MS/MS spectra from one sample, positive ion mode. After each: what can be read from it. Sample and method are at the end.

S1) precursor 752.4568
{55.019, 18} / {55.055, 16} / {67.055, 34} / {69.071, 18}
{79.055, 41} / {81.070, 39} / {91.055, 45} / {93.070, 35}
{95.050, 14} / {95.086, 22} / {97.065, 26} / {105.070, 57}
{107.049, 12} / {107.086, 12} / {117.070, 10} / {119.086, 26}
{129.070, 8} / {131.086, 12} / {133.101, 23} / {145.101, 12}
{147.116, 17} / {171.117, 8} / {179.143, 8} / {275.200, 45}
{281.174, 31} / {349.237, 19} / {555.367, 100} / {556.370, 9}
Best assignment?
Ion formula probably C40H66NO12+. (p = 0.58). Energy setting: 27.5.

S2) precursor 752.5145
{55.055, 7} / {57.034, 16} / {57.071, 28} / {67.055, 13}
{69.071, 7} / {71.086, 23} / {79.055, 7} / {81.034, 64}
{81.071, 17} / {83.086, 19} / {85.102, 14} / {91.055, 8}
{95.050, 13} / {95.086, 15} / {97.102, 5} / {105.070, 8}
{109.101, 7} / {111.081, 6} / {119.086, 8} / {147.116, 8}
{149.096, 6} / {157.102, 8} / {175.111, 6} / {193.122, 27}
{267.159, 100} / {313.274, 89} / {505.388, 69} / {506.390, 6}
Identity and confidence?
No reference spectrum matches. No formula scored well. Small ions: 157.102 C12H13+, 95.086 C7H11+, 95.050 C6H7O+, 85.102 C6H13+, 83.086 C6H11+, 81.071 C6H9+, 81.034 C5H5O+, 71.086 C5H11+. Energy setting: 27.5.

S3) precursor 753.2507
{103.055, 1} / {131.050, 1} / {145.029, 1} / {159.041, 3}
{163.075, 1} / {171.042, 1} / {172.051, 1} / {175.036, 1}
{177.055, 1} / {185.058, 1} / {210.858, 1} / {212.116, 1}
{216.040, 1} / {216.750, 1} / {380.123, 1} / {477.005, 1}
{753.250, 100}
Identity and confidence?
[M+Na]+ of C40H42O13; a weak lead is COc1ccc(C(O)C(COC(=O)C=Cc2ccc(O)c(OC)c2)Oc2ccc(CCCOC(=O)C=Cc3ccc(O)c(OC)c3)cc2OC)cc1O or something close to it. (p = 0.52). Energy setting: 27.5.
Candidates for C40H42O13 [M+Na]+, with the chance of each: Erythro-carolignan E, COc1cc(C=CC(=O)OCCCc2ccc(OC(COC(=O)C=Cc3ccc(O)c(OC)c3)C(O)c3ccc(O)c(OC)c3)c(OC)c2)ccc1O, p=30%; COc1ccc(C(O)C(COC(=O)C=Cc2ccc(O)c(OC)c2)Oc2ccc(CCCOC(=O)C=Cc3ccc(O)c(OC)c3)cc2OC)cc1O, p=5%; none of these, p=65%

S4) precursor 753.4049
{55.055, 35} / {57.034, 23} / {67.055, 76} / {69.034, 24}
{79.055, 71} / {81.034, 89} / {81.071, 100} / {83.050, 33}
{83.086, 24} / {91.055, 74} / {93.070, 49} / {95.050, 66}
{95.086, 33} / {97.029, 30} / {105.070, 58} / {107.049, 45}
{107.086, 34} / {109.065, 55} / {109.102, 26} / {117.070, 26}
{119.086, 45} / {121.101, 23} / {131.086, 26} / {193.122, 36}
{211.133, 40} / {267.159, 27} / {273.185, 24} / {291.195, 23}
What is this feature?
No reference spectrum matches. No formula scored well. Small ions: 109.065 C7H9O+, 105.070 C8H9+, 95.050 C6H7O+, 93.070 C7H9+, 91.055 C7H7+, 81.071 C6H9+, 81.034 C5H5O+, 79.055 C6H7+. Energy setting: 27.5.

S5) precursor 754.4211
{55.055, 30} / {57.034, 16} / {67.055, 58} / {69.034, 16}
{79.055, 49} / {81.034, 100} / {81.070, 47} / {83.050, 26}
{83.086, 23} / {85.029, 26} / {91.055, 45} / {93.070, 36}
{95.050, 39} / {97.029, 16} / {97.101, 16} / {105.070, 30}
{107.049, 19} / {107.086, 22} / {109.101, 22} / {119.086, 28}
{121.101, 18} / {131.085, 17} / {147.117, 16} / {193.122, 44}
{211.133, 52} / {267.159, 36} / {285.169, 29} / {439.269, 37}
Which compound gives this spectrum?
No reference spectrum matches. No formula scored well. Small ions: 119.086 C9H11+, 105.070 C8H9+, 95.050 C6H7O+, 93.070 C7H9+, 91.055 C7H7+, 81.070 C6H9+, 81.034 C5H5O+, 79.055 C6H7+. Energy setting: 27.5.

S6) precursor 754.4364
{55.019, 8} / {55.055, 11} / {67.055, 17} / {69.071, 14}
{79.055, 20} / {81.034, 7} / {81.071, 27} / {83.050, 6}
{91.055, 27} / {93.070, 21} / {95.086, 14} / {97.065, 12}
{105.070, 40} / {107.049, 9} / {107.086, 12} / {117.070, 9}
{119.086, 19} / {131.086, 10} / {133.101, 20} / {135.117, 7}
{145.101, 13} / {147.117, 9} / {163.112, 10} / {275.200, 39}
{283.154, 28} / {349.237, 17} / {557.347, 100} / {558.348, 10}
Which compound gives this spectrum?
Likely formula C39H60O13 ([M+NH4]+, ion C39H64NO13+). (p = 0.81). Energy setting: 27.5.

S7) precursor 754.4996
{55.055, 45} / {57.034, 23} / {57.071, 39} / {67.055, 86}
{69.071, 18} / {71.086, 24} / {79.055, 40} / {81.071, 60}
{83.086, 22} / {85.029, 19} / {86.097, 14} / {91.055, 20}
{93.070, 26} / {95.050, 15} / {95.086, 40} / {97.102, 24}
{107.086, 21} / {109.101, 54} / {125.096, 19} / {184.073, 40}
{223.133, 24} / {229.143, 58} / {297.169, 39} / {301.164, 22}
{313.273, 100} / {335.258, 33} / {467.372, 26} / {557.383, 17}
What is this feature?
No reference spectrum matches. No formula scored well. Small ions: 109.101 C8H13+, 97.102 C7H13+, 95.086 C7H11+, 93.070 C7H9+, 83.086 C6H11+, 81.071 C6H9+, 79.055 C6H7+, 71.086 C5H11+. Energy setting: 27.5.

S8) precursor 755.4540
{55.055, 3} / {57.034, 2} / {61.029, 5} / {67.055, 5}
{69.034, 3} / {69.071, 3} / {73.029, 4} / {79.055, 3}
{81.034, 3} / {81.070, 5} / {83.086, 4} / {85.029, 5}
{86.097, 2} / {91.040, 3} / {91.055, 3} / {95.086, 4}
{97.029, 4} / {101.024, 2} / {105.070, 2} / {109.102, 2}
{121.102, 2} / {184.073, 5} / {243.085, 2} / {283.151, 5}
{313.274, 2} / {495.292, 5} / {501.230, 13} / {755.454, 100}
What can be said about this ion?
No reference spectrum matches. No formula scored well. Small ions: 97.029 C5H5O2+, 95.086 C7H11+, 91.040 C3H7O3+, 85.029 C4H5O2+, 83.086 C6H11+, 81.070 C6H9+, 69.071 C5H9+, 69.034 C4H5O+. Energy setting: 27.5.

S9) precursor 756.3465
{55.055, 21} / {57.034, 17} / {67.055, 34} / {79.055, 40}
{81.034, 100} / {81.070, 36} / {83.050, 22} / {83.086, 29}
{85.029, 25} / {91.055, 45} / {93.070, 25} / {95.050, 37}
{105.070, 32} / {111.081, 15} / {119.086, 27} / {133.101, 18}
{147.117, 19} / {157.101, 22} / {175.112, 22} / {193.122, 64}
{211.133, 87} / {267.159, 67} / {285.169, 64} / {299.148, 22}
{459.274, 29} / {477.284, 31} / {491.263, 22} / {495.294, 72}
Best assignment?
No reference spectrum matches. Tentative formulas, best first: C36H54NO16+, score 0.19. Small ions: 105.070 C8H9+, 95.050 C6H7O+, 91.055 C7H7+, 83.086 C6H11+, 81.070 C6H9+, 81.034 C5H5O+, 79.055 C6H7+, 67.055 C5H7+. Energy setting: 27.5.

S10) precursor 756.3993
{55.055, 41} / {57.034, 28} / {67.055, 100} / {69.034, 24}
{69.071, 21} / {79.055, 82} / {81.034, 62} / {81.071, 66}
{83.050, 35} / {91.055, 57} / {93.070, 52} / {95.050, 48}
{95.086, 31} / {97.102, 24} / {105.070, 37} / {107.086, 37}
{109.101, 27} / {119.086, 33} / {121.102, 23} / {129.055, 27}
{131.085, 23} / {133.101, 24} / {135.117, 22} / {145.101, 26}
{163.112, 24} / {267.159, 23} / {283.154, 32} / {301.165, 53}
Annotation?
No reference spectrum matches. Tentative formulas, best first: C34H62NO17+, score 0.33. Small ions: 105.070 C8H9+, 95.050 C6H7O+, 93.070 C7H9+, 91.055 C7H7+, 81.071 C6H9+, 81.034 C5H5O+, 79.055 C6H7+, 67.055 C5H7+. Energy setting: 27.5.

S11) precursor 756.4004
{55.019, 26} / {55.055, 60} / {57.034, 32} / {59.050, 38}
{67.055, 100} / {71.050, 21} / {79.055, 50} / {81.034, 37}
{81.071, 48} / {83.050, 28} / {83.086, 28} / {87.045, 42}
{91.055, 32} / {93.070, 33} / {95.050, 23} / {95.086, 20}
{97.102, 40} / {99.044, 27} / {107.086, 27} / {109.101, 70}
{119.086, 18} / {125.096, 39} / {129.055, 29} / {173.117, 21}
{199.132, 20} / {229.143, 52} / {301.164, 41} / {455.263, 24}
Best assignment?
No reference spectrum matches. No formula scored well. Small ions: 125.096 C8H13O+, 109.101 C8H13+, 97.102 C7H13+, 93.070 C7H9+, 87.045 C4H7O2+, 81.071 C6H9+, 81.034 C5H5O+, 79.055 C6H7+. Energy setting: 27.5.

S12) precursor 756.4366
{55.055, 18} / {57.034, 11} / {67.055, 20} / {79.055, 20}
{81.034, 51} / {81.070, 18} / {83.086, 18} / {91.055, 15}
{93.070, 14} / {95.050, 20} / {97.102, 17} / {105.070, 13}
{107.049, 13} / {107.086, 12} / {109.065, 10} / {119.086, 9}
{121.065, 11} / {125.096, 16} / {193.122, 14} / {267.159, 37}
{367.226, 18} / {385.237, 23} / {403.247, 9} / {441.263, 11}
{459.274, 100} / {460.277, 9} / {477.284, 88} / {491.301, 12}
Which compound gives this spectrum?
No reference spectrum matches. No formula scored well. Small ions: 125.096 C8H13O+, 97.102 C7H13+, 95.050 C6H7O+, 91.055 C7H7+, 83.086 C6H11+, 81.070 C6H9+, 81.034 C5H5O+, 79.055 C6H7+. Energy setting: 27.5.

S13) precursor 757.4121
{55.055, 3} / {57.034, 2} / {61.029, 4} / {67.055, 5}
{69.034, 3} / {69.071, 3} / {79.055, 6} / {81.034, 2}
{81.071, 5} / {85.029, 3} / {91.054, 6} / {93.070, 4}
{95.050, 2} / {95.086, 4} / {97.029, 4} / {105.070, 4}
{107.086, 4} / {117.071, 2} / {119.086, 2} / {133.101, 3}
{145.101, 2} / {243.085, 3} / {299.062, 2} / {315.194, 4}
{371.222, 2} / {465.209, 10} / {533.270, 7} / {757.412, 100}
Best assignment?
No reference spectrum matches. No formula scored well. Small ions: 107.086 C8H11+, 105.070 C8H9+, 97.029 C5H5O2+, 95.086 C7H11+, 93.070 C7H9+, 91.054 C7H7+, 79.055 C6H7+, 67.055 C5H7+. Energy setting: 27.5.

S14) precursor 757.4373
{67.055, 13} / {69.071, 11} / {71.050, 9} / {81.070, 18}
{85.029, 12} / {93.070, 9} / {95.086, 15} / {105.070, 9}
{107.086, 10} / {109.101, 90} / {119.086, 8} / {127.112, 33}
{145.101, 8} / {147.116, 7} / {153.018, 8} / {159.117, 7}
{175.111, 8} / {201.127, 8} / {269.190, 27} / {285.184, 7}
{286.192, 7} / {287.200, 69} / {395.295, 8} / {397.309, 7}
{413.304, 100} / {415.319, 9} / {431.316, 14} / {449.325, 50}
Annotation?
Likely formula C39H64O14 ([M+H]+, ion C39H65O14+). (p = 0.80). Energy setting: 27.5.

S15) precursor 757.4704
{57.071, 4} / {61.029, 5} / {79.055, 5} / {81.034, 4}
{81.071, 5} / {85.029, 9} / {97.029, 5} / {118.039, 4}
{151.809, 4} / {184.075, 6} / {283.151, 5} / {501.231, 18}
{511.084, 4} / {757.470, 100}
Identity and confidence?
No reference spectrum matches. No formula scored well. Small ions: 97.029 C5H5O2+, 85.029 C4H5O2+, 81.071 C6H9+, 79.055 C6H7+. Energy setting: 27.5.

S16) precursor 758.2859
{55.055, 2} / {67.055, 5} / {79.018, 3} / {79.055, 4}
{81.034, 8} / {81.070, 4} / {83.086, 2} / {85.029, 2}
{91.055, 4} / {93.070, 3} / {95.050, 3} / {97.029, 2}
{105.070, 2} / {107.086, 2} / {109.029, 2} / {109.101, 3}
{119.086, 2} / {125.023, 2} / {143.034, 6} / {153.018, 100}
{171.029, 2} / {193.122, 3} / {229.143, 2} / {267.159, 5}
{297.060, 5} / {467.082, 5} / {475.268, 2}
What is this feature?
Ion formula probably C34H48NO18+. (p = 0.50). Energy setting: 27.5.

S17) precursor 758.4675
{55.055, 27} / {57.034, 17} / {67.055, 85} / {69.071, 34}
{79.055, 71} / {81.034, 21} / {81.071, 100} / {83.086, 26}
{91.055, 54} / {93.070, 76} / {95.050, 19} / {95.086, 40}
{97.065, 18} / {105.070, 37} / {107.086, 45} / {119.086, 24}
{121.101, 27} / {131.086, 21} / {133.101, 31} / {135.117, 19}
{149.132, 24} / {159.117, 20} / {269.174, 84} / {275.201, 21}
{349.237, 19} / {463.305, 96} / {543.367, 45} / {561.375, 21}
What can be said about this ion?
Ion formula probably C39H68NO13+. (p = 0.59). Energy setting: 27.5.

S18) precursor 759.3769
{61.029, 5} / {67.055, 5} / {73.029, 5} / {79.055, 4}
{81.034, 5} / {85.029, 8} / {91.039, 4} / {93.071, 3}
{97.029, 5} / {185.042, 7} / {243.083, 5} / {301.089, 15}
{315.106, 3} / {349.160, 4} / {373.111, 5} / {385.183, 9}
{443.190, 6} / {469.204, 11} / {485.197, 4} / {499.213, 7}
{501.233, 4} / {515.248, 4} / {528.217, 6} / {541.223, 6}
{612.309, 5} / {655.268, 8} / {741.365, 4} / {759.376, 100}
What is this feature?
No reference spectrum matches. No formula scored well. Neutral losses: H2O to 741.365. Small ions: 97.029 C5H5O2+, 91.039 C3H7O3+, 85.029 C4H5O2+, 81.034 C5H5O+, 79.055 C6H7+, 73.029 C3H5O2+. Energy setting: 27.5.

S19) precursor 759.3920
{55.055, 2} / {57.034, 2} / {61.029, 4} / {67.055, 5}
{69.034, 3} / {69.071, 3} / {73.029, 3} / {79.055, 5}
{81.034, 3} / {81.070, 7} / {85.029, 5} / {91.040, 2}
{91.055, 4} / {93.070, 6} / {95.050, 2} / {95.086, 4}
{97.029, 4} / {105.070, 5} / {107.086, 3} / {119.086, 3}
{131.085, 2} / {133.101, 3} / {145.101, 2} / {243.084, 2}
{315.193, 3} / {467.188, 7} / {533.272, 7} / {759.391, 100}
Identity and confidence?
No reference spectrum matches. Tentative formulas, best first: C39H60NaO13+, score 0.22. Small ions: 105.070 C8H9+, 97.029 C5H5O2+, 95.086 C7H11+, 93.070 C7H9+, 91.055 C7H7+, 85.029 C4H5O2+, 81.070 C6H9+, 79.055 C6H7+. Energy setting: 27.5.

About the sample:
Organism listed for the study: Stachyurus yunnanensis
Mass spectrometer: Q Exactive
Project: Reference metabolome of Stachyurus yunnanensis, several tissues, redundant spectra removed
